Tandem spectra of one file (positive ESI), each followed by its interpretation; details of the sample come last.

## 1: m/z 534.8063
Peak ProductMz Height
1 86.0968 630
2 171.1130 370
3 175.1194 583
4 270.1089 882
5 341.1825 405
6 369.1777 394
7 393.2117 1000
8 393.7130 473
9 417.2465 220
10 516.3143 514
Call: Small ions: 86.0968 C5H12N+. Commonly read as 86.0968 (leucine or isoleucine immonium), though other structures fit. Retention time: 3.8 min.

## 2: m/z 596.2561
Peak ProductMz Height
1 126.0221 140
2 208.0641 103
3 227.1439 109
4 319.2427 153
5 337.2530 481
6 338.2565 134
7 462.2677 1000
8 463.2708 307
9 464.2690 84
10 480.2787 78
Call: Ion formula C26H46NO10S2+; adduct and structure open. Retention time: 3.8 min.

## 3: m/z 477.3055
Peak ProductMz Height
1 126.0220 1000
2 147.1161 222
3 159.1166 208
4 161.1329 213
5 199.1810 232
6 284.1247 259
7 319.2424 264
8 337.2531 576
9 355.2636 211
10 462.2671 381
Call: Small ions: 161.1329 C12H17+, 159.1166 C12H15+. Retention time: 3.9 min.

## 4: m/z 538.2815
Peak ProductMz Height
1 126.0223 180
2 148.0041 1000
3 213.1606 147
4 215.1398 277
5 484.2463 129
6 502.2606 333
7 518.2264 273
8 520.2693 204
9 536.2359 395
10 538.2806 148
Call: C26H45NNaO7S+; most likely C26H45NO7S as [M+Na]+. No structure assigned. Retention time: 3.9 min.
Structure candidates for C26H45NO7S [M+Na]+, most likely first: 0.30 taurohyocholic acid, CC(CCC(=O)NCCS(=O)(=O)O)C1CCC2C3C(O)C(O)C4CC(O)CCC4(C)C3CCC12C; 0.04 CC(CCC(=O)NCCS(=O)(=O)O)C1CCC2C3C(O)CC4CC(O)CCC4(C)C3C(O)CC12C; 0.04 CC(CCC(=O)NCCS(=O)(=O)O)C1CCC2C3CC(O)C4CC(O)CCC4(C)C3CC(O)C12C; 0.62 not listed
Annotated peaks: 126.0223 = C2H8NO3S+; 520.2693 = C26H43NNaO6S+ (H2O lost); 538.2806 = C26H45NNaO7S+ (precursor)

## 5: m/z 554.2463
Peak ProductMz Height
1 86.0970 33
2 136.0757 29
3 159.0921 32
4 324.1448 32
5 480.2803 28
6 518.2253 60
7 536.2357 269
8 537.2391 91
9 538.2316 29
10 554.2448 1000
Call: Mass differences fit H2O to 536.2357, 2 H2O to 518.2253. Small ions: 159.0921 C10H11N2+, 86.0970 C5H12N+. Retention time: 4.0 min.

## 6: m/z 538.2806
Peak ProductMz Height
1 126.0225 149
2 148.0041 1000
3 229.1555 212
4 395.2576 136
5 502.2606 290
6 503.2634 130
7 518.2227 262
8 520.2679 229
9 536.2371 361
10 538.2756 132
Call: C26H45NNaO7S+; most likely C26H45NO7S as [M+Na]+. No structure assigned. Class: Steroids and steroid derivatives. Retention time: 4.0 min.
Structure candidates for C26H45NO7S [M+Na]+, most likely first: 0.30 taurohyocholic acid, CC(CCC(=O)NCCS(=O)(=O)O)C1CCC2C3C(O)C(O)C4CC(O)CCC4(C)C3CCC12C; 0.04 CC(CCC(=O)NCCS(=O)(=O)O)C1CCC2C3C(O)CC4CC(O)CCC4(C)C3C(O)CC12C; 0.04 CC(CCC(=O)NCCS(=O)(=O)O)C1CCC2C3CC(O)C4CC(O)CCC4(C)C3CC(O)C12C; 0.62 not listed
Annotated peaks: 126.0225 = C2H8NO3S+; 229.1555 = C14H22NaO+; 538.2756 = C26H45NNaO7S+ (precursor)

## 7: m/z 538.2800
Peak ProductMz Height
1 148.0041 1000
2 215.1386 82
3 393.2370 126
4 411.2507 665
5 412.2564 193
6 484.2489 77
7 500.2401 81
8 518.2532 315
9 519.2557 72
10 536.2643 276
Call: [M+Na]+ of C26H45NO7S; probably Taurocholic acid, CC(CCC(=O)NCCS(=O)(=O)O)C1CCC2C3C(O)CC4CC(O)CCC4(C)C3CC(O)C12C or a near isomer. Retention time: 4.0 min.
Structure candidates for C26H45NO7S [M+Na]+, most likely first: 0.16 taurohyocholic acid, CC(CCC(=O)NCCS(=O)(=O)O)C1CCC2C3C(O)C(O)C4CC(O)CCC4(C)C3CCC12C; 0.12 Taurocholic acid, CC(CCC(=O)NCCS(=O)(=O)O)C1CCC2C3C(O)CC4CC(O)CCC4(C)C3CC(O)C12C; 0.04 CC(CCC(=O)NCCS(=O)(=O)O)C1CCC2C3CC(O)C4CC(O)CCC4(C)C3CC(O)C12C; 0.03 CC(CCC(=O)NCCS(=O)(=O)O)C1CCC2C3C(O)CC4CC(O)CCC4(C)C3C(O)CC12C; 0.65 not listed

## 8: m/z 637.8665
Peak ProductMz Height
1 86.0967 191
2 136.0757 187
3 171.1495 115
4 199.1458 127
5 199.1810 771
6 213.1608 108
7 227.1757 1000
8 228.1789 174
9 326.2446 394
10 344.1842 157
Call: Small ions: 171.1495 C9H19N2O+, 86.0967 C5H12N+. Commonly read as 86.0967 (leucine or isoleucine immonium), though other structures fit. Retention time: 4.1 min.

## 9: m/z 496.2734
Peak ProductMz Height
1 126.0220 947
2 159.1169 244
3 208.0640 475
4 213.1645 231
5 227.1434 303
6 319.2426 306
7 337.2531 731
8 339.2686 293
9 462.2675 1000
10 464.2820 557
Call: Tentative composition C26H42NO6S+. Retention time: 4.2 min.
Annotated peaks: 126.0220 = C2H8NO3S+; 159.1169 = C12H15+; 208.0640 = C7H14NO4S+; 213.1645 = C16H21+; 227.1434 = C16H19O+; 319.2426 = C24H31+; 337.2531 = C24H33O+; 339.2686 = C24H35O+

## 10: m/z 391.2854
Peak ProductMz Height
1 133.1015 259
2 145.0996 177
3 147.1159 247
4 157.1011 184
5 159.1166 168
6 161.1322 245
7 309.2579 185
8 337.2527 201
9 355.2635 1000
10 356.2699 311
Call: [M+H-H2O]+ of C24H40O5; probably cholic acid, CC(CCC(=O)O)C1CCC2C3C(O)CC4CC(O)CCC4(C)C3CC(O)C12C or a near isomer. Class: Steroids and steroid derivatives. Retention time: 4.5 min.
Structure candidates, most likely first: 0.35 cholic acid, CC(CCC(=O)O)C1CCC2C3C(O)CC4CC(O)CCC4(C)C3CC(O)C12C as [M+H-H2O]+; 0.04 CC(CCC(=O)O)C1CCC2C3CCC4CC(O)CCC4(C)C34OC4CC12C as [M+H]+; 0.04 3beta-Hydroxy-11-oxo-5beta-cholan-24-oic Acid, CC(CCC(=O)O)C1CCC2C3CCC4CC(O)CCC4(C)C3C(=O)CC12C as [M+H]+; 0.04 CC(CCC(=O)O)C1CCC2C3C(O)CC4CC(O)CCC4(C)C3C(O)CC12C as [M+H-H2O]+; 0.04 3alpha,12alpha,15alpha-Trihydroxy-5beta-cholan-24-oic Acid, CC(CCC(=O)O)C1CC(O)C2C3CCC4CC(O)CCC4(C)C3CC(O)C12C as [M+H-H2O]+; 0.49 not listed
Annotated peaks: 133.1015 = C10H13+; 157.1011 = C12H13+; 159.1166 = C12H15+; 161.1322 = C12H17+; 309.2579 = C23H33+ (CH6O4 lost); 337.2527 = C24H33O+ (3 H2O lost); 355.2635 = C24H35O2+ (2 H2O lost); 356.2699 = C24H36O2+•

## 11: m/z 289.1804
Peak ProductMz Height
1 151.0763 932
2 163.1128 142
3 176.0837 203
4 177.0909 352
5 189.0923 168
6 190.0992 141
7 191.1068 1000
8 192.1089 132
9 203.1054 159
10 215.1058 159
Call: C18H25O3+; most likely C18H24O3 as [M+H]+. No structure assigned. Retention time: 4.6 min.
Annotated peaks: 151.0763 = C9H11O2+; 163.1128 = C11H15O+; 176.0837 = C11H12O2+•; 177.0909 = C11H13O2+; 190.0992 = C12H14O2+•; 191.1068 = C12H15O2+ (C6H10O lost)

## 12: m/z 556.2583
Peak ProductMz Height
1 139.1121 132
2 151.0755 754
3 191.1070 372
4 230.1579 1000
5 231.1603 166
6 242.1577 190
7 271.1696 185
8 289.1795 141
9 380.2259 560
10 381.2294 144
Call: C27H42NO9S+; most likely C27H41NO9S as [M+H]+. No structure assigned. Retention time: 4.7 min.
Structure candidates for C27H41NO9S [M+H]+, most likely first: 0.17 CSCCNC(=O)C(C)CCCC1(C)CCc2cc(OC3OC(C(=O)O)C(O)C(O)C3O)c(C)c(C)c2O1 (in silico); 0.83 not listed
Annotated peaks: 139.1121 = C9H15O+; 151.0755 = C9H11O2+; 191.1070 = C12H15O2+; 230.1579 = C12H24NOS+; 242.1577 = C13H24NOS+; 271.1696 = C18H23O2+; 289.1795 = C18H25O3+; 380.2259 = C21H34NO3S+

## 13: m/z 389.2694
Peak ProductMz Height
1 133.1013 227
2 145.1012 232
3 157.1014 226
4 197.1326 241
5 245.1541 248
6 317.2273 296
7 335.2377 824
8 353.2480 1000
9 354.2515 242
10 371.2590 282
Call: Likely 7-Ketodeoxycholic acid, CC(CCC(=O)O)C1CCC2C3C(=O)CC4CC(O)CCC4(C)C3CC(O)C12C (C24H38O5, [M+H-H2O]+). Class: Steroids and steroid derivatives. Retention time: 4.9 min.
Structure candidates, most likely first: 0.74 7-Ketodeoxycholic acid, CC(CCC(=O)O)C1CCC2C3C(=O)CC4CC(O)CCC4(C)C3CC(O)C12C as [M+H-H2O]+; 0.04 9(11),(5beta)-Cholenic acid-3alpha-ol-12-one, CC(CCC(=O)O)C1CCC2C3CCC4CC(O)CCC4(C)C3=CC(=O)C12C as [M+H]+; 0.22 not listed
Annotated peaks: 133.1013 = C10H13+; 145.1012 = C11H13+; 157.1014 = C12H13+; 197.1326 = C15H17+; 245.1541 = C16H21O2+; 317.2273 = C24H29+ (H8O4 lost); 335.2377 = C24H31O+ (3 H2O lost); 353.2480 = C24H33O2+ (2 H2O lost); 371.2590 = C24H35O3+ (H2O lost)

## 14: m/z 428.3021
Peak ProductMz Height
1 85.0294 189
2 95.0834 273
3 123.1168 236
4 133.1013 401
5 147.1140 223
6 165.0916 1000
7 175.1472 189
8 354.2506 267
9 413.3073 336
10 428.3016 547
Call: Tentative composition C23H42NO6+. Retention time: 5.0 min.
Annotated peaks: 85.0294 = C4H5O2+; 123.1168 = C9H15+; 133.1013 = C10H13+; 165.0916 = C10H13O2+; 428.3016 = C23H42NO6+ (precursor)

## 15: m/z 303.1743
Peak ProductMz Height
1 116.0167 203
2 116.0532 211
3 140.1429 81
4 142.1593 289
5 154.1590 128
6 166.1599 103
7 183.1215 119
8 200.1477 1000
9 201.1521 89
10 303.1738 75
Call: [M+H]+ of C14H26N2O3S; probably 2-[(2-octyl-1,3-thiazolidine-4-carbonyl)amino]acetic acid, CCCCCCCCC1NC(C(=O)NCC(=O)O)CS1 or a near isomer. Retention time: 5.1 min.
Structure candidates for C14H26N2O3S [M+H]+, most likely first: 0.71 2-[(2-octyl-1,3-thiazolidine-4-carbonyl)amino]acetic acid, CCCCCCCCC1NC(C(=O)NCC(=O)O)CS1; 0.29 not listed
Annotated peaks: 116.0167 = C4H6NOS+; 116.0532 = C5H10NS+; 140.1429 = C9H18N+; 142.1593 = C9H20N+; 154.1590 = C10H20N+; 166.1599 = C11H20N+; 200.1477 = C11H22NS+; 303.1738 = C14H27N2O3S+ (precursor)

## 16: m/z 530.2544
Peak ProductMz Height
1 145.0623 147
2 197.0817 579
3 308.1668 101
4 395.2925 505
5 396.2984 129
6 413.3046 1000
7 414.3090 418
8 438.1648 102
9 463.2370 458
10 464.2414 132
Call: Unknown. Retention time: 5.2 min.

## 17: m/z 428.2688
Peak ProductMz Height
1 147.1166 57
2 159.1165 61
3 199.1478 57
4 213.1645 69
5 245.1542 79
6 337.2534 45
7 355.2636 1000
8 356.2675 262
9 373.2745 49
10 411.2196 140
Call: Small ions: 159.1165 C12H15+, 147.1166 C11H15+. Retention time: 5.2 min.

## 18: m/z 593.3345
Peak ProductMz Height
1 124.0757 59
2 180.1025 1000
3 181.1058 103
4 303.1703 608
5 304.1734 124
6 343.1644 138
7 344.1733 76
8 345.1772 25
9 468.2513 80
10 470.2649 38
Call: Tentatively Urobilinogen, CCC1=C(C)C(Cc2[nH]c(Cc3[nH]c(CC4NC(=O)C(C)=C4CC)c(C)c3CCC(=O)O)c(CCC(=O)O)c2C)NC1=O (C33H44N4O6, [M+H]+). Class: Tetrapyrroles and derivatives. Retention time: 5.4 min.
Structure candidates for C33H44N4O6 [M+H]+, most likely first: 0.65 Urobilinogen, CCC1=C(C)C(Cc2[nH]c(Cc3[nH]c(CC4NC(=O)C(C)=C4CC)c(C)c3CCC(=O)O)c(CCC(=O)O)c2C)NC1=O; 0.06 CCC1=C(C)C(Cc2[nH]c(Cc3[nH]c(CC4NC(=O)C(CC)=C4C)c(C)c3CCC(=O)O)c(CCC(=O)O)c2C)NC1=O; 0.29 not listed
Annotated peaks: 124.0757 = C7H10NO+; 180.1025 = C10H14NO2+; 303.1703 = C17H23N2O3+; 343.1644 = C19H23N2O4+

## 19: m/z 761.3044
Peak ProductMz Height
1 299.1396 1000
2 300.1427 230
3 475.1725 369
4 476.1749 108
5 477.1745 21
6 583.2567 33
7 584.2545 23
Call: Tentatively Bilirubin glucuronide, C=CC1=C(C)C(=Cc2[nH]c(Cc3[nH]c(C=C4NC(=O)C(C)=C4C=C)c(C)c3CCC(=O)O)c(CCC(=O)OC3OC(C(=O)O)C(O)C(O)C3O)c2C)NC1=O or a related isomer (C39H44N4O12, [M+H]+). Retention time: 5.5 min.
Structure candidates for C39H44N4O12 [M+H]+, most likely first: 0.23 Bilirubin glucuronide, C=CC1=C(C)C(=Cc2[nH]c(Cc3[nH]c(C=C4NC(=O)C(C)=C4C=C)c(C)c3CCC(=O)O)c(CCC(=O)OC3OC(C(=O)O)C(O)C(O)C3O)c2C)NC1=O; 0.21 mono(glucosyluronic acid)bilirubin, C=CC1=C(C)C(=Cc2[nH]c(Cc3[nH]c(C=C4NC(=O)C(C)=C4C=C)c(C)c3CCC(=O)OC3OC(C(=O)O)C(O)C(O)C3O)c(CCC(=O)O)c2C)NC1=O; 0.03 C=CC1=C(C)C(=Cc2[nH]c(Cc3[nH]c(C=C4NC(=O)C(C)=C4C=C)c(C)c3CCC(=O)O)c(CCC(=O)OC3C(O)C(O)OC(C(=O)O)C3O)c2C)NC1=O; 0.03 C=CC1=C(C)C(=Cc2[nH]c(Cc3[nH]c(C=C4NC(=O)C(C)=C4C=C)c(C)c3CCC(=O)O)c(CCC(=O)OC3C(O)OC(C(=O)O)C(O)C3O)c2C)NC1=O; 0.50 not listed
Annotated peaks: 299.1396 = C17H19N2O3+; 475.1725 = C23H27N2O9+

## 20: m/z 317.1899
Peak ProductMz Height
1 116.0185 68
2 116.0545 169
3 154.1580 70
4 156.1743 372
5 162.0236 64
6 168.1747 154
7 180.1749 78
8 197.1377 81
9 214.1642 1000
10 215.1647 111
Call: Small ions: 168.1747 C11H22N+, 156.1743 C10H22N+. Retention time: 5.5 min.

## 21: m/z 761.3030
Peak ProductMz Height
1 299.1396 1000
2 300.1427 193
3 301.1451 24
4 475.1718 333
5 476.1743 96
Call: Tentatively Bilirubin glucuronide, C=CC1=C(C)C(=Cc2[nH]c(Cc3[nH]c(C=C4NC(=O)C(C)=C4C=C)c(C)c3CCC(=O)O)c(CCC(=O)OC3OC(C(=O)O)C(O)C(O)C3O)c2C)NC1=O or a related isomer (C39H44N4O12, [M+H]+). Retention time: 5.6 min.
Structure candidates for C39H44N4O12 [M+H]+, most likely first: 0.23 Bilirubin glucuronide, C=CC1=C(C)C(=Cc2[nH]c(Cc3[nH]c(C=C4NC(=O)C(C)=C4C=C)c(C)c3CCC(=O)O)c(CCC(=O)OC3OC(C(=O)O)C(O)C(O)C3O)c2C)NC1=O; 0.21 mono(glucosyluronic acid)bilirubin, C=CC1=C(C)C(=Cc2[nH]c(Cc3[nH]c(C=C4NC(=O)C(C)=C4C=C)c(C)c3CCC(=O)OC3OC(C(=O)O)C(O)C(O)C3O)c(CCC(=O)O)c2C)NC1=O; 0.03 C=CC1=C(C)C(=Cc2[nH]c(Cc3[nH]c(C=C4NC(=O)C(C)=C4C=C)c(C)c3CCC(=O)O)c(CCC(=O)OC3C(O)C(O)OC(C(=O)O)C3O)c2C)NC1=O; 0.03 C=CC1=C(C)C(=Cc2[nH]c(Cc3[nH]c(C=C4NC(=O)C(C)=C4C=C)c(C)c3CCC(=O)O)c(CCC(=O)OC3C(O)OC(C(=O)O)C(O)C3O)c2C)NC1=O; 0.50 not listed
Annotated peaks: 299.1396 = C17H19N2O3+; 475.1718 = C23H27N2O9+

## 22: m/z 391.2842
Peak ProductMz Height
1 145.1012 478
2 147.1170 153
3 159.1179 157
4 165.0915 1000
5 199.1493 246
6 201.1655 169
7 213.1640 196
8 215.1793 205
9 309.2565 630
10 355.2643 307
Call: Tentatively 12-Ketolithocholic acid, CC(CCC(=O)O)C1CCC2C3CCC4CC(O)CCC4(C)C3CC(=O)C12C (C24H38O4, [M+H]+). Class: Steroids and steroid derivatives. Retention time: 5.7 min.
Structure candidates for C24H38O4 [M+H]+, most likely first: 0.57 12-Ketolithocholic acid, CC(CCC(=O)O)C1CCC2C3CCC4CC(O)CCC4(C)C3CC(=O)C12C; 0.06 7beta-Hydroxy-12-oxo-5beta-cholan-24-oic Acid, CC(CCC(=O)O)C1CCC2C3C(O)CC4CCCCC4(C)C3CC(=O)C12C; 0.37 not listed
Annotated peaks: 145.1012 = C11H13+; 147.1170 = C11H15+; 159.1179 = C12H15+; 165.0915 = C10H13O2+; 199.1493 = C15H19+; 213.1640 = C16H21+; 215.1793 = C16H23+; 355.2643 = C24H35O2+ (2 H2O lost)

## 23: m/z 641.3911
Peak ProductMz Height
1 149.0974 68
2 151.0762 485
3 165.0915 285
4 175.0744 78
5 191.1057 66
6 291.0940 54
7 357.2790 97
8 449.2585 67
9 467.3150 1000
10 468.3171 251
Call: Tentative composition C34H57O11+. This scan alone may not settle the call. Some main peaks are unassigned, so the spectrum may be mixed. Retention time: 5.9 min.

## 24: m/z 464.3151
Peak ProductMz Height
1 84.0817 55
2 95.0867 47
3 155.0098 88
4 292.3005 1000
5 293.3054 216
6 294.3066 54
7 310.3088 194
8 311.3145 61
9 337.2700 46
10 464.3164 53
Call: A weak lead: LPE O-18:2, C23H46NO6P, [M+H]+. This scan alone may not settle the call. Retention time: 6.8 min.
Annotated peaks: 84.0817 = C5H10N+; 155.0098 = C3H8O5P+; 292.3005 = C20H38N+; 464.3164 = C23H47NO6P+ (precursor)

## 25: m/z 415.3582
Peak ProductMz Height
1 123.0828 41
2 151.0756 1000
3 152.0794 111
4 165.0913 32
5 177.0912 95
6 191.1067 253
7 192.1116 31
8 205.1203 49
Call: C28H47O2+; most likely C28H46O2 as [M+H]+. No structure assigned. Class: Prenol lipids. Retention time: 7.2 min.
Structure candidates for C28H46O2 [M+H]+, most likely first: 0.21 CC(C)=CCCC(C)CCCC(C)CCCC1(C)CCc2cc(O)c(C)c(C)c2O1; 0.13 CC(C)=CCCC(C)CCCC(C)CCCC1(C)CCc2c(C)c(O)cc(C)c2O1; 0.66 not listed
Annotated peaks: 151.0756 = C9H11O2+; 177.0912 = C11H13O2+; 191.1067 = C12H15O2+

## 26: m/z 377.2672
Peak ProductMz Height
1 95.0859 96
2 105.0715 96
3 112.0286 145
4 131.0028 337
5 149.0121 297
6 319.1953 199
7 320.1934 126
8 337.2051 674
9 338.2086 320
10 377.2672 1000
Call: Ion formula C21H38NaO4+; adduct and structure open. This ion alone may not settle the call. Some main peaks are unassigned, so the spectrum may be mixed. Retention time: 7.6 min.

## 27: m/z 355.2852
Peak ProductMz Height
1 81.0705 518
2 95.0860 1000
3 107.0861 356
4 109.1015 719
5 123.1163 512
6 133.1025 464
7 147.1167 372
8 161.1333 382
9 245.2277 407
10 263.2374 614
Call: C21H39O4+; most likely C21H38O4 as [M+H]+. No structure assigned. Retention time: 7.6 min.
Annotated peaks: 81.0705 = C6H9+; 95.0860 = C7H11+; 107.0861 = C8H11+; 109.1015 = C8H13+; 123.1163 = C9H15+; 147.1167 = C11H15+; 161.1333 = C12H17+; 245.2277 = C18H29+; 263.2374 = C18H31O+ (C3H8O3 lost)

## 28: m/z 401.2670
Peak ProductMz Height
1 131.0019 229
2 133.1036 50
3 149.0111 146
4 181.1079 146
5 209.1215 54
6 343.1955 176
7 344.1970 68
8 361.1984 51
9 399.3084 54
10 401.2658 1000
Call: Ion formula C23H38NaO4+; adduct and structure open. This ion alone may not settle the call. Retention time: 7.6 min.

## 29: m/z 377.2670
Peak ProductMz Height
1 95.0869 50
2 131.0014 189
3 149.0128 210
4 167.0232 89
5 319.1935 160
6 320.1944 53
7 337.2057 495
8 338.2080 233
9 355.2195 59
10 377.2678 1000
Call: Tentative composition C21H38NaO4+. This ion alone may not settle the call. Some main peaks are unassigned, so the spectrum may be mixed. Retention time: 7.6 min.

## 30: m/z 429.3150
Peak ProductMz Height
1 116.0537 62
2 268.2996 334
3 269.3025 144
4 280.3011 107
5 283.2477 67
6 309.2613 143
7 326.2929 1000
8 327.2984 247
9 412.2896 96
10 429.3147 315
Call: C23H45N2O3S+; most likely C23H44N2O3S as [M+H]+. No structure assigned. Class: Carboxylic acids and derivatives. Retention time: 8.7 min.
Structure candidates for C23H44N2O3S [M+H]+, most likely first: 0.10 CCCCCCCCCCCCCCCCCC1NC(C(=O)NCC(=O)O)CS1 (in silico); 0.07 CCCCCCCCC=CCCCCCCCCNC(CS)C(=O)NCC(=O)O (in silico); 0.83 not listed
Annotated peaks: 116.0537 = C5H10NS+; 268.2996 = C18H38N+; 280.3011 = C19H38N+; 309.2613 = C20H37S+; 412.2896 = C23H42NO3S+ (NH3 lost); 429.3147 = C23H45N2O3S+ (precursor)

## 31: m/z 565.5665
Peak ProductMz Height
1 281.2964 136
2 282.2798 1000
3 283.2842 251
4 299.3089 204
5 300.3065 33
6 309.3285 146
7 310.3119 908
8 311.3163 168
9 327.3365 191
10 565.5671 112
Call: [M+H]+ of C36H72N2O2; probably N-[2-(hexadecanoylamino)ethyl]octadecanamide, CCCCCCCCCCCCCCCCCC(=O)NCCNC(=O)CCCCCCCCCCCCCCC or a near isomer. Retention time: 9.5 min.
Structure candidates for C36H72N2O2 [M+H]+, most likely first: 0.73 N-[2-(hexadecanoylamino)ethyl]octadecanamide, CCCCCCCCCCCCCCCCCC(=O)NCCNC(=O)CCCCCCCCCCCCCCC; 0.27 not listed
Annotated peaks: 281.2964 = C18H37N2+; 282.2798 = C18H36NO+; 310.3119 = C20H40NO+; 327.3365 = C20H43N2O+; 565.5671 = C36H73N2O2+ (precursor)

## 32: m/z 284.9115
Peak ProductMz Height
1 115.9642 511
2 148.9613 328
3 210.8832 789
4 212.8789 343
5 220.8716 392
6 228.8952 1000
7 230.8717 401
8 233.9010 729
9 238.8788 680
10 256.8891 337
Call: Likely inorganic or metal-containing ion. Retention time: 10.4 min.

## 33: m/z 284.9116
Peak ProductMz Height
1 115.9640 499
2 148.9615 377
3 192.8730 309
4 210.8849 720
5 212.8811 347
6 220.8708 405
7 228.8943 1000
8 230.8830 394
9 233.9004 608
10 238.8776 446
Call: Likely inorganic or metal-containing ion. Retention time: 10.4 min.

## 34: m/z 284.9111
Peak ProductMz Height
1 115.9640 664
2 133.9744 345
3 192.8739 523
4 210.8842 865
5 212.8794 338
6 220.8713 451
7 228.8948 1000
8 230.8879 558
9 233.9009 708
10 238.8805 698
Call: Likely inorganic or metal-containing ion. Retention time: 10.6 min.

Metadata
Organism or sample type: Mus musculus
Instrument: impact
Method: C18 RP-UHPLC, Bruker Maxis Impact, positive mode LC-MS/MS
Keywords: GNPS, Metabolomics, mus musculus
